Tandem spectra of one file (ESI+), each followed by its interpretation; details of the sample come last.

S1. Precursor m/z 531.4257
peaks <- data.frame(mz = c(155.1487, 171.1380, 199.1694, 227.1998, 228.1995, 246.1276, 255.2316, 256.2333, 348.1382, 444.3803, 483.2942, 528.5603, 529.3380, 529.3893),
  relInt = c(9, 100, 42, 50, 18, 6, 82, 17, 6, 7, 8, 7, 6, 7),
  label = c(NA, "C10H19O2+", "C12H23O2+", "C14H27O2+", NA, NA, "C16H31O2+", NA, NA, NA, NA, NA, NA, NA))
Call: The ion is C30H59O7+. A better scan would help confirm this. Eluted at 8.8 min.

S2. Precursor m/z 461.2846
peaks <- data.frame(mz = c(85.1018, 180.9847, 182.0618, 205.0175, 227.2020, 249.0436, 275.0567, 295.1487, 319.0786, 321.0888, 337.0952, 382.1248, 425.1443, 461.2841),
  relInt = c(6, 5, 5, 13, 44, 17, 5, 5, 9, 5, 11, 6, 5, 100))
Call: No formula scored well. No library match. Eluted at 8.8 min.

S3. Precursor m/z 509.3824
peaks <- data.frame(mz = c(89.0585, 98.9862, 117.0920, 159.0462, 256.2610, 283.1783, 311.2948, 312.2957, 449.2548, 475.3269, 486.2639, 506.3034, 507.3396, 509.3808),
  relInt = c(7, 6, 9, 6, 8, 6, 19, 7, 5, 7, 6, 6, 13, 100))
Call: Best ion formula, uncertain: C30H53O6+. Eluted at 8.8 min.

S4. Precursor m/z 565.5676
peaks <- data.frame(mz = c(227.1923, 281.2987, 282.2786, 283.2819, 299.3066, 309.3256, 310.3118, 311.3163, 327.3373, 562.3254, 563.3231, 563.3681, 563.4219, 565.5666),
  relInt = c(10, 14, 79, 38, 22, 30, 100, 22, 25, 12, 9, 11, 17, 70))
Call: Best ion formula, uncertain: C36H73N2O2+. Eluted at 8.8 min.

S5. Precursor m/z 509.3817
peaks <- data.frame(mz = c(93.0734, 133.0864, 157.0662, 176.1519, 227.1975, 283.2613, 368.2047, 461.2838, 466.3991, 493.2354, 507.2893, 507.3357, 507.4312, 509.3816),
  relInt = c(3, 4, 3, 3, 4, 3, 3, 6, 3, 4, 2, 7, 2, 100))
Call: Best ion formula, uncertain: C30H53O6+. A better scan would help confirm this. Eluted at 8.9 min.

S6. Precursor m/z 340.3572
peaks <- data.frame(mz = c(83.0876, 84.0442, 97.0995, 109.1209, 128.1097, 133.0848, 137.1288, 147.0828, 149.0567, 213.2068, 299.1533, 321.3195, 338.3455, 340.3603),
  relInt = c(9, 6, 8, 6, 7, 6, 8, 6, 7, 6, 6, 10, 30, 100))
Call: No formula scored well. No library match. Eluted at 8.9 min.

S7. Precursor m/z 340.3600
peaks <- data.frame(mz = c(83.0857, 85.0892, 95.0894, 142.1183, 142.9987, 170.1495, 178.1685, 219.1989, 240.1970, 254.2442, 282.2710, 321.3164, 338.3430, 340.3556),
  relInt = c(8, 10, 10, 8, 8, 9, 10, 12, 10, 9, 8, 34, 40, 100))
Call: No formula scored well. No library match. Eluted at 8.9 min.

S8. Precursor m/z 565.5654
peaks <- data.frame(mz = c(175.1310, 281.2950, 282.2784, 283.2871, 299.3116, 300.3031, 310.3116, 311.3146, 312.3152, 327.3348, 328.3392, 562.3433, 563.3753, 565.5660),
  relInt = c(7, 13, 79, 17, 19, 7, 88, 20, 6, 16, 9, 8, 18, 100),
  label = c(NA, "C18H37N2+", "C18H36NO+", NA, NA, NA, "C20H40NO+", NA, NA, "C20H43N2O+", NA, NA, NA, "C36H73N2O2+ precursor"))
Call: Best ion formula, uncertain: C36H73N2O2+. Eluted at 8.9 min.
Chance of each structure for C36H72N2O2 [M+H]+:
  N-[2-(hexadecanoylamino)ethyl]octadecanamide, CCCCCCCCCCCCCCCCCC(=O)NCCNC(=O)CCCCCCCCCCCCCCC 19%
  N-[4-(hexadecanoylamino)butyl]hexadecanamide, CCCCCCCCCCCCCCCC(=O)NCCCCNC(=O)CCCCCCCCCCCCCCC 14%
  none of these 67%

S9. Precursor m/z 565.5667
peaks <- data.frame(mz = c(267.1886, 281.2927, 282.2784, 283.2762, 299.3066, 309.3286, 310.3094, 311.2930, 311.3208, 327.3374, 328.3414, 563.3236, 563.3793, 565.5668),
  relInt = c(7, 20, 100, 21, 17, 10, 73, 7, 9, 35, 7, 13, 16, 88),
  label = c(NA, "C18H37N2+", "C18H36NO+", NA, "C18H39N2O+", NA, "C20H40NO+", "C20H39O2+", NA, "C20H43N2O+", NA, NA, NA, "C36H73N2O2+ precursor"))
Call: Ion C36H73N2O2+, likely [M+H]+ of C36H72N2O2; structure open. Eluted at 8.9 min.
Chance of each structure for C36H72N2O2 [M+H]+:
  N-[2-(hexadecanoylamino)ethyl]octadecanamide, CCCCCCCCCCCCCCCCCC(=O)NCCNC(=O)CCCCCCCCCCCCCCC 29%
  N-[4-(hexadecanoylamino)butyl]hexadecanamide, CCCCCCCCCCCCCCCC(=O)NCCCCNC(=O)CCCCCCCCCCCCCCC 19%
  none of these 52%

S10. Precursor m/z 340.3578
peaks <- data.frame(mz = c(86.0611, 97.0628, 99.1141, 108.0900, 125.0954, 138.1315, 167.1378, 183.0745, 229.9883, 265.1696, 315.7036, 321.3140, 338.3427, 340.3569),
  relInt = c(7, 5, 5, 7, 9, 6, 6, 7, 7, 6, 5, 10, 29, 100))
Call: The ion is C22H46NO+. A better scan would help confirm this. Eluted at 8.9 min.

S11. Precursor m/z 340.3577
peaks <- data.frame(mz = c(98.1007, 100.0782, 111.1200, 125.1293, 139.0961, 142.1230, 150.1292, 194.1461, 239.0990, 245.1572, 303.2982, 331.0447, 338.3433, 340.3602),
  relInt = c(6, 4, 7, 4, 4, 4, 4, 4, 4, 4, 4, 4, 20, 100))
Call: No formula scored well. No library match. Eluted at 8.9 min.

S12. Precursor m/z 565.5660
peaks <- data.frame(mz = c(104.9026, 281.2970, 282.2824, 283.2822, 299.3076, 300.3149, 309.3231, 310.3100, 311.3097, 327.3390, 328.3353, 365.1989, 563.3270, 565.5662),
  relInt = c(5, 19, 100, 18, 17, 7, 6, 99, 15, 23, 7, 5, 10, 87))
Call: The ion is C36H73N2O2+. A better scan would help confirm this. Eluted at 8.9 min.

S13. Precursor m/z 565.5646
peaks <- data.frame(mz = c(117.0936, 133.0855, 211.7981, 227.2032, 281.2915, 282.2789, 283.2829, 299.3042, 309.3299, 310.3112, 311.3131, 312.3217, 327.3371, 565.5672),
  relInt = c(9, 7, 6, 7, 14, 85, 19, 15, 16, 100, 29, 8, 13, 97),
  label = c(NA, NA, NA, NA, NA, "C18H36NO+", NA, "C18H39N2O+", NA, "C20H40NO+", NA, NA, "C20H43N2O+", "C36H73N2O2+ precursor"))
Call: Likely N-[2-(hexadecanoylamino)ethyl]octadecanamide, CCCCCCCCCCCCCCCCCC(=O)NCCNC(=O)CCCCCCCCCCCCCCC or a close isomer (C36H72N2O2, [M+H]+). A better scan would help confirm this. Eluted at 8.9 min.
Chance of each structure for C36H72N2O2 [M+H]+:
  N-[2-(hexadecanoylamino)ethyl]octadecanamide, CCCCCCCCCCCCCCCCCC(=O)NCCNC(=O)CCCCCCCCCCCCCCC 74%
  none of these 26%

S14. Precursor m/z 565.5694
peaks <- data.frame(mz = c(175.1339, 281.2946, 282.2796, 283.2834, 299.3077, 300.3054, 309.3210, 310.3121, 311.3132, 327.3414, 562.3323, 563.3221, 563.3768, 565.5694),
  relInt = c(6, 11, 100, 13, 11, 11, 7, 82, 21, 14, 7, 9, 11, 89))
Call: The ion is C36H73N2O2+. A better scan would help confirm this. Eluted at 8.9 min.

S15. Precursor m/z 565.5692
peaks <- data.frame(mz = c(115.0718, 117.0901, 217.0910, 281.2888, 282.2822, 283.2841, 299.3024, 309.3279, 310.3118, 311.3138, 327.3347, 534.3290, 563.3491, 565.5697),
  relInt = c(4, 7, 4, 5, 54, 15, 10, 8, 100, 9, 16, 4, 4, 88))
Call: The ion is C36H73N2O2+. A better scan would help confirm this. Eluted at 9.0 min.

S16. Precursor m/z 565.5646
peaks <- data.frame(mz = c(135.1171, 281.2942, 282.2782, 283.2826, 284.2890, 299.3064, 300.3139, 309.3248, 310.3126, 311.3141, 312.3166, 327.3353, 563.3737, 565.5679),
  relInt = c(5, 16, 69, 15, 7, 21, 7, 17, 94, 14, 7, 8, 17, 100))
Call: Best ion formula, uncertain: C36H73N2O2+. A better scan would help confirm this. Eluted at 9.0 min.

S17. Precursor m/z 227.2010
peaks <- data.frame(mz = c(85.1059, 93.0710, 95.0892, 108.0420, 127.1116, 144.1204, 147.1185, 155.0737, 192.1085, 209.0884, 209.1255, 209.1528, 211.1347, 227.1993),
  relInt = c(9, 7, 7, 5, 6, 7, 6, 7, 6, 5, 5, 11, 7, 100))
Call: The ion is C14H27O2+. A better scan would help confirm this. Eluted at 9.0 min.

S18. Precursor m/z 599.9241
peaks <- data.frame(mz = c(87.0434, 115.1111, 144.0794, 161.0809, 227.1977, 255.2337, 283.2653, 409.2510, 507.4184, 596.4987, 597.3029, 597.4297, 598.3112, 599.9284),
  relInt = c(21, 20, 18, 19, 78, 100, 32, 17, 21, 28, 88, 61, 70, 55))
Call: No formula scored well. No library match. Eluted at 9.0 min.

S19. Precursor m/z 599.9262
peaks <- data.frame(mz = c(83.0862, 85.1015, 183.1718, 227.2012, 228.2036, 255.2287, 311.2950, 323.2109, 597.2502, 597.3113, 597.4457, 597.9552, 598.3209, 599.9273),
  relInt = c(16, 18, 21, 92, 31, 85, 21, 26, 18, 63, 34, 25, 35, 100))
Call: No formula scored well. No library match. Eluted at 9.0 min.

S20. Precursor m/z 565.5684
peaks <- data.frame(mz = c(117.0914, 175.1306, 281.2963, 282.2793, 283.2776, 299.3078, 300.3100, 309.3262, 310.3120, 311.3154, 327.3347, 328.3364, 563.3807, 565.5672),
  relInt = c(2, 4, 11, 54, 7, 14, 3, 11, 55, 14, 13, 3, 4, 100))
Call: The ion is C36H73N2O2+. A better scan would help confirm this. Eluted at 9.1 min.

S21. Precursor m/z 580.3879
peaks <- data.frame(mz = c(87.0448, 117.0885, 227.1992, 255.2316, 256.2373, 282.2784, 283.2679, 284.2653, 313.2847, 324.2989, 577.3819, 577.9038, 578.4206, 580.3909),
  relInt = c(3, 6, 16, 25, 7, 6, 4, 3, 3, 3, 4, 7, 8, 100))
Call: No formula scored well. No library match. Eluted at 9.1 min.

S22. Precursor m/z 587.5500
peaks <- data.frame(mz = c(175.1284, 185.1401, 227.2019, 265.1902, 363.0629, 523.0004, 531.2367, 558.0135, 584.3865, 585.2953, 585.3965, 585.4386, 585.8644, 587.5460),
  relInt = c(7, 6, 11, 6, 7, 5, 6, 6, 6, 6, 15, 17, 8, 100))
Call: Best ion formula, uncertain: C36H72N2NaO2+. This ion alone may not settle the call. Eluted at 9.1 min.

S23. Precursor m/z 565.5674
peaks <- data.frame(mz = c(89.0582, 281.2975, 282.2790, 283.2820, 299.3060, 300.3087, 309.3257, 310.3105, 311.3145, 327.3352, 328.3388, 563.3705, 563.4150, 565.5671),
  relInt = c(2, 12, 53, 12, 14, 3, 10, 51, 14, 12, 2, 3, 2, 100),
  label = c(NA, NA, "C18H36NO+", NA, "C18H39N2O+", NA, "C20H41N2+", "C20H40NO+", NA, "C20H43N2O+", NA, NA, NA, "C36H73N2O2+ precursor"))
Call: Likely N-[2-(hexadecanoylamino)ethyl]octadecanamide, CCCCCCCCCCCCCCCCCC(=O)NCCNC(=O)CCCCCCCCCCCCCCC or a close isomer (C36H72N2O2, [M+H]+). Class: Fatty Acyls. Eluted at 9.1 min.
Chance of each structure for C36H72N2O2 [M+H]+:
  N-[2-(hexadecanoylamino)ethyl]octadecanamide, CCCCCCCCCCCCCCCCCC(=O)NCCNC(=O)CCCCCCCCCCCCCCC 73%
  none of these 27%

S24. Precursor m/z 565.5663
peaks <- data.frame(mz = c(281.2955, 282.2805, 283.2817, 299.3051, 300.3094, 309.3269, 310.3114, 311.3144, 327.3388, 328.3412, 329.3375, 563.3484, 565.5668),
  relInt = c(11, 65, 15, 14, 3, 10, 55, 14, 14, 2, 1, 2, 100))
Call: The ion is C36H73N2O2+. A better scan would help confirm this. Eluted at 9.1 min.

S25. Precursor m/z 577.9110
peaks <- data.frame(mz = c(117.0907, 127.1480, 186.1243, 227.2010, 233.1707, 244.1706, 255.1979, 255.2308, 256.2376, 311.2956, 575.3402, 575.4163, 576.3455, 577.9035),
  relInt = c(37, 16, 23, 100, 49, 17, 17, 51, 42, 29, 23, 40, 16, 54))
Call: No formula scored well. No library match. Eluted at 9.1 min.

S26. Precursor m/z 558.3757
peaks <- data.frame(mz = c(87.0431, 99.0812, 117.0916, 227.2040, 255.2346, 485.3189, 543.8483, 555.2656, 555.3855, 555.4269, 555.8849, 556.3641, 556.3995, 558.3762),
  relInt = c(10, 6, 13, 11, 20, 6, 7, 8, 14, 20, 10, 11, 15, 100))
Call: No formula scored well. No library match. Eluted at 9.1 min.

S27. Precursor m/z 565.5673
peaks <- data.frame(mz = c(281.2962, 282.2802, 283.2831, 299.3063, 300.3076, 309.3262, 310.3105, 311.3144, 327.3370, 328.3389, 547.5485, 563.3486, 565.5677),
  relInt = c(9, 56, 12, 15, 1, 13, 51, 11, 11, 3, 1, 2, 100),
  label = c("C18H37N2+", "C18H36NO+", NA, "C18H39N2O+", NA, "C20H41N2+", "C20H40NO+", NA, "C20H43N2O+", NA, NA, NA, "C36H73N2O2+ precursor"))
Call: Likely N-[2-(hexadecanoylamino)ethyl]octadecanamide, CCCCCCCCCCCCCCCCCC(=O)NCCNC(=O)CCCCCCCCCCCCCCC or a close isomer (C36H72N2O2, [M+H]+). Eluted at 9.1 min.
Chance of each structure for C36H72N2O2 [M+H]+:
  N-[2-(hexadecanoylamino)ethyl]octadecanamide, CCCCCCCCCCCCCCCCCC(=O)NCCNC(=O)CCCCCCCCCCCCCCC 73%
  none of these 27%

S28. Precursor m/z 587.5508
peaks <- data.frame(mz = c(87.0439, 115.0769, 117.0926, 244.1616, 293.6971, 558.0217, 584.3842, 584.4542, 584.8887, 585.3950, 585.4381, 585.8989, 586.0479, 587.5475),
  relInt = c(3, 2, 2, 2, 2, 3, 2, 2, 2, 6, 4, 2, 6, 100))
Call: The ion is C36H72N2NaO2+. This ion alone may not settle the call. Eluted at 9.1 min.

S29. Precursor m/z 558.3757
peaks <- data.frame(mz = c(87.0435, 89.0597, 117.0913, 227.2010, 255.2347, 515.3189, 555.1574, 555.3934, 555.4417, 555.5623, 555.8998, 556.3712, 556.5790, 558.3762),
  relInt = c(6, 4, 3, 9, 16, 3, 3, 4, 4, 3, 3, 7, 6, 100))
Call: No formula scored well. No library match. Eluted at 9.1 min.

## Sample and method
Organism or sample type: Homo sapiens
Instrument: maXis
Study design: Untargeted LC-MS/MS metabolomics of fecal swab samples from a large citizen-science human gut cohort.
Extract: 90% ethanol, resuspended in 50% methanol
Material: feces
Data set: AmericanGut3K dataset
